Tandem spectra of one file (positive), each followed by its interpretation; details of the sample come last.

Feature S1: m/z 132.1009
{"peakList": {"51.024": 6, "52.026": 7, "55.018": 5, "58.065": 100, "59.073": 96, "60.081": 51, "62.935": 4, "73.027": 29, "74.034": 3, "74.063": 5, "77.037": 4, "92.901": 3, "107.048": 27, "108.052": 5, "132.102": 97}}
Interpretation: Ion C6H14NO2+, likely [M+H]+ of C6H13NO2; structure open. Estimated probability 0.90. Elutes at 0.1 min.
Possible structures for C6H13NO2 [M+H]+ (probability): Beta-alanine betaine, C[N+](C)(C)CCC(=O)[O-] 55% | not listed 45%
Peak formulas, by exact mass: 51.024 C4H3+ | 55.018 C3H3O+ | 58.065 C3H8N+ | 60.081 C3H10N+ | 73.027 C3H5O2+ | 132.102 precursor

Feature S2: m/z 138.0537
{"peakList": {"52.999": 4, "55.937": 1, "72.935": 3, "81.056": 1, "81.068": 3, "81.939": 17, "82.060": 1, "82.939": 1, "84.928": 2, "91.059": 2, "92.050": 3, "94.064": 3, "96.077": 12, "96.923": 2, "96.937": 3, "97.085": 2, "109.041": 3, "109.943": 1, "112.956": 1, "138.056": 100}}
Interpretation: The ion is C7H8NO2+. This scan alone may not settle the call. Elutes at 0.2 min.

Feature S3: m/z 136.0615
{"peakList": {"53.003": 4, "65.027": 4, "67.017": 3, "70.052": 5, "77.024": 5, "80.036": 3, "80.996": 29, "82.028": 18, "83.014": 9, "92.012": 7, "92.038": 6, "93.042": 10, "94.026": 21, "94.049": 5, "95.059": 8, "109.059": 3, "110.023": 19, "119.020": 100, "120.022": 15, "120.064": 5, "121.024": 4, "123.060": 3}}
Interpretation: Best ion formula, uncertain: C5H6N5+. This scan alone may not settle the call. Much of the strong signal is not assigned to this ion. Elutes at 0.4 min.

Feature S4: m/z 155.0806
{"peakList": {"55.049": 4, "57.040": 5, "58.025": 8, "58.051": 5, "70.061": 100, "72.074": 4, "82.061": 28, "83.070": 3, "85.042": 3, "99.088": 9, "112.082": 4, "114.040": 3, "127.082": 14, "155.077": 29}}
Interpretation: The ion is C7H11N2O2+. This scan alone may not settle the call. Much of the strong signal is not assigned to this ion. Elutes at 0.4 min.

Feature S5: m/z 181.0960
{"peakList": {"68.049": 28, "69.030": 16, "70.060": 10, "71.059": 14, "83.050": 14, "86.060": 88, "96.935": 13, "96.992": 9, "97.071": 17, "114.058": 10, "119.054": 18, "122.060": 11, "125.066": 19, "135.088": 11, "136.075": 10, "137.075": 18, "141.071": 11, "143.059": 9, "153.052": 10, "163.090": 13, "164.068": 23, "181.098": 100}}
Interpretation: Best ion formula, uncertain: C9H13N2O2+. Elutes at 0.5 min.

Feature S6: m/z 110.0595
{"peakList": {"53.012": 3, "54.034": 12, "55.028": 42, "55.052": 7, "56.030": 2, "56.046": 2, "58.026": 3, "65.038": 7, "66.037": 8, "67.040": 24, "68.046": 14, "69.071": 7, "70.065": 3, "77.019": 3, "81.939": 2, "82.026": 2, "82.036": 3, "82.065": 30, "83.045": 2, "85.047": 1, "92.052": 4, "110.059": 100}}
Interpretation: The ion is C6H8NO+. This scan alone may not settle the call. Elutes at 0.5 min.

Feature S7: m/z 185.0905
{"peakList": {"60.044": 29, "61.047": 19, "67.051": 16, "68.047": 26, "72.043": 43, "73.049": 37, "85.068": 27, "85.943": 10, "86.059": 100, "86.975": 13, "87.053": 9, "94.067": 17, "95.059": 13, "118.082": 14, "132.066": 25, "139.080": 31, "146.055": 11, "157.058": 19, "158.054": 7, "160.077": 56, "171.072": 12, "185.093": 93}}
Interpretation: Best ion formula, uncertain: C8H13N2O3+. Elutes at 0.5 min.

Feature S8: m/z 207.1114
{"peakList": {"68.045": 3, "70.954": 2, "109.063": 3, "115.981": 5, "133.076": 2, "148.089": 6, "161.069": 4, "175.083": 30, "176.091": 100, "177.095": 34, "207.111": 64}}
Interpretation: Best ion formula, uncertain: C11H15N2O2+. Much of the strong signal is not assigned to this ion. Elutes at 0.5 min.

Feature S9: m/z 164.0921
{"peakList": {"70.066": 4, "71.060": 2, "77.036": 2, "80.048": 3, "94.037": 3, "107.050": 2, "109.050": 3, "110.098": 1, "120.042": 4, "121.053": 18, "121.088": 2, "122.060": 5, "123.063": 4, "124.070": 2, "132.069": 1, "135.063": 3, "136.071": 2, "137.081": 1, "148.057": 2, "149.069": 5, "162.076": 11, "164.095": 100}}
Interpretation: Small ions: 110.098 C7H12N+, 71.060 C3H7N2+, 70.066 C4H8N+. No confident formula. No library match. Elutes at 0.5 min.

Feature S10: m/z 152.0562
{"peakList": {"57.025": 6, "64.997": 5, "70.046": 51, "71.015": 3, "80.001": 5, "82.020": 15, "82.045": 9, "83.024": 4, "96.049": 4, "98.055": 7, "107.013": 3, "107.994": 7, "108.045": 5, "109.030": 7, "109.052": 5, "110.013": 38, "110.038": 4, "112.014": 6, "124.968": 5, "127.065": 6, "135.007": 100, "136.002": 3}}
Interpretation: The ion is C5H6N5O+. This scan alone may not settle the call. Much of the strong signal is not assigned to this ion. Elutes at 0.6 min.

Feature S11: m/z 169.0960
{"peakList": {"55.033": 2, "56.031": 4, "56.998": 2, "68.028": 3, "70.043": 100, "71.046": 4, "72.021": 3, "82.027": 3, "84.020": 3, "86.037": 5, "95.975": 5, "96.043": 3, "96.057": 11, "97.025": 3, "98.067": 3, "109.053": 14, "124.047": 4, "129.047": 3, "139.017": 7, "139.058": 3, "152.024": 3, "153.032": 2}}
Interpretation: Best ion formula, uncertain: C8H13N2O2+. This scan alone may not settle the call. Much of the strong signal is not assigned to this ion. Elutes at 0.7 min.

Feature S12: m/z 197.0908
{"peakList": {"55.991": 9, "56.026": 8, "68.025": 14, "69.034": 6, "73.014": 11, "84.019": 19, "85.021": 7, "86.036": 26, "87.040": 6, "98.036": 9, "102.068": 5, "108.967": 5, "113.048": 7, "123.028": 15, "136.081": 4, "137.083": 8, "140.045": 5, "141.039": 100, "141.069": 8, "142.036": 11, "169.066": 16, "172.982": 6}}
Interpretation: The ion is C9H13N2O3+. This scan alone may not settle the call. Elutes at 0.8 min.

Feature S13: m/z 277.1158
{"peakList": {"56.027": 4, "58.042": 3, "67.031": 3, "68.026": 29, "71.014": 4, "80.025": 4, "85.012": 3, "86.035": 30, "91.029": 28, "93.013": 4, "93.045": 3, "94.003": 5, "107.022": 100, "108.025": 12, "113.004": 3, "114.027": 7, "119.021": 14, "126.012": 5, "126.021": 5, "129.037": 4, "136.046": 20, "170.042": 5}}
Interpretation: Tentatively cyclo(3-Hydroxy-Pro-Tyr), O=C1NC(Cc2ccc(O)cc2)C(=O)N2CC(O)CC12 or a related isomer (C14H16N2O4, [M+H]+). Class: Carboxylic acids and derivatives. This scan alone may not settle the call. Estimated probability 0.64. Elutes at 0.8 min.
Possible structures for C14H16N2O4 [M+H]+ (probability): cyclo(3-Hydroxy-Pro-Tyr), O=C1NC(Cc2ccc(O)cc2)C(=O)N2CC(O)CC12 64% | not listed 36%
Peak formulas, by exact mass: 91.029 C5H3N2+ | 107.022 C5H3N2O+

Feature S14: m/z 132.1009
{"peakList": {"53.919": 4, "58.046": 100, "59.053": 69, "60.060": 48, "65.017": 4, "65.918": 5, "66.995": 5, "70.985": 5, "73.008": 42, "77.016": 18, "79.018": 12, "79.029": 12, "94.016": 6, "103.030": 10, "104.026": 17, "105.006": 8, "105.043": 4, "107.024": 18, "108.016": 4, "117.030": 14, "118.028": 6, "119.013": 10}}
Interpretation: The ion is C6H14NO2+. This scan alone may not settle the call. Much of the strong signal is not assigned to this ion. Elutes at 0.8 min.

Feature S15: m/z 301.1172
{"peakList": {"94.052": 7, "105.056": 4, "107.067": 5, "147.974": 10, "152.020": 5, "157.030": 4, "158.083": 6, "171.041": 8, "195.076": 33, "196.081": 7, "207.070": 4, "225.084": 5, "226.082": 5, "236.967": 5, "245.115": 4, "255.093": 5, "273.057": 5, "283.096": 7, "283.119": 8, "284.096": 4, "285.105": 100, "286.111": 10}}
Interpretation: Best ion formula, uncertain: C16H17N2O4+. This scan alone may not settle the call. Elutes at 0.9 min.

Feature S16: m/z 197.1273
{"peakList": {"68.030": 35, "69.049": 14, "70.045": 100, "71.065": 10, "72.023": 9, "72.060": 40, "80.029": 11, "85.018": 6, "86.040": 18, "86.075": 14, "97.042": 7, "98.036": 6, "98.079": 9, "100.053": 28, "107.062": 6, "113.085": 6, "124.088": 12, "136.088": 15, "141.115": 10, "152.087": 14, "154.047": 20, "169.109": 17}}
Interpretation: The ion is C10H17N2O2+. This scan alone may not settle the call. Much of the strong signal is not assigned to this ion. Elutes at 0.9 min.

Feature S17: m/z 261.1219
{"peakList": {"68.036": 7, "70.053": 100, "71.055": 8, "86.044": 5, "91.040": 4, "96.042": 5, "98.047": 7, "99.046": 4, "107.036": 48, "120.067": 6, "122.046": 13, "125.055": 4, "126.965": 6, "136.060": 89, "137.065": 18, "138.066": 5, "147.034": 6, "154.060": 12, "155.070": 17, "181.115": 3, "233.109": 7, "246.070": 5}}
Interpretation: Tentatively cyclo(tyrosyl-prolyl), O=C1NC(Cc2ccc(O)cc2)C(=O)N2CCCC12 or a related isomer (C14H16N2O3, [M+H]+). This scan alone may not settle the call. Estimated probability 0.53. Elutes at 1.0 min.
Possible structures for C14H16N2O3 [M+H]+ (probability): cyclo(tyrosyl-prolyl), O=C1NC(Cc2ccc(O)cc2)C(=O)N2CCCC12 53% | not listed 47%
Peak formulas, by exact mass: 155.070 C8H11O3+

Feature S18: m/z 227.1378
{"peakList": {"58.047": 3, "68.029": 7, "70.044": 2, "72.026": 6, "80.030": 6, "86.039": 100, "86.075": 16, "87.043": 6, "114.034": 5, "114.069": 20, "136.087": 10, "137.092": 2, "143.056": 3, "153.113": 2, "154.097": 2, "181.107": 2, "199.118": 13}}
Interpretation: The ion is C11H19N2O3+. This scan alone may not settle the call. Much of the strong signal is not assigned to this ion. Elutes at 1.0 min.

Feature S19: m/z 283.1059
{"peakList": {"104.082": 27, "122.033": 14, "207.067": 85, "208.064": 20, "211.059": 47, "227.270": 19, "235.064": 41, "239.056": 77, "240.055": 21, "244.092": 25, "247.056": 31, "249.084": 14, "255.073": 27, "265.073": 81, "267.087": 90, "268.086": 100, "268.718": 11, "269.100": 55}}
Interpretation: Ion C16H15N2O3+, likely [M+H]+ of C16H14N2O3; structure open. Class: Harmala alkaloids. This scan alone may not settle the call. Estimated probability 0.75. Elutes at 1.0 min.

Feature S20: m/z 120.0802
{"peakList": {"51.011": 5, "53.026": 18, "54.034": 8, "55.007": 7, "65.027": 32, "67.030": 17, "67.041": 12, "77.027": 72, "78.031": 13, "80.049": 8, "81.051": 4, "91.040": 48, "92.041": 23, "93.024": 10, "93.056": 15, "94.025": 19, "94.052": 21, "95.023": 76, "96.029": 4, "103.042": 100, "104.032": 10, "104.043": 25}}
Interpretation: Best ion formula, uncertain: C8H10N+. Elutes at 1.1 min.

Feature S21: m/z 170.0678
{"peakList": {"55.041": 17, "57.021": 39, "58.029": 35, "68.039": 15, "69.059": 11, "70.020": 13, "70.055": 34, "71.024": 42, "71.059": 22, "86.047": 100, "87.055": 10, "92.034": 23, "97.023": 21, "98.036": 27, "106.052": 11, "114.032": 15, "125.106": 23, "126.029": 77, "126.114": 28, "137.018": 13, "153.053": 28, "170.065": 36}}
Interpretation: Losses from the precursor: CH2O2 + H2O to 106.052. Small ions: 87.055 C3H7N2O+, 71.059 C3H7N2+, 71.024 C2H3N2O+. No confident formula. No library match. Elutes at 1.1 min.

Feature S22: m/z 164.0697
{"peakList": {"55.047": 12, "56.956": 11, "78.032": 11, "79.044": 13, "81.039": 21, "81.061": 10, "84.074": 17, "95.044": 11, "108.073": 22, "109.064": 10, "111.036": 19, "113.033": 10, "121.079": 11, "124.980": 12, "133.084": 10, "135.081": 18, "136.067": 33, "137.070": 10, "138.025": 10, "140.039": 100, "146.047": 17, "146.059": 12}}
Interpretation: Best ion formula, uncertain: C9H10NO2+. Much of the strong signal is not assigned to this ion. Elutes at 1.2 min.

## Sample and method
Species: Antarctic bacteria
Mass spectrometer: Agilent QTOF
Dataset: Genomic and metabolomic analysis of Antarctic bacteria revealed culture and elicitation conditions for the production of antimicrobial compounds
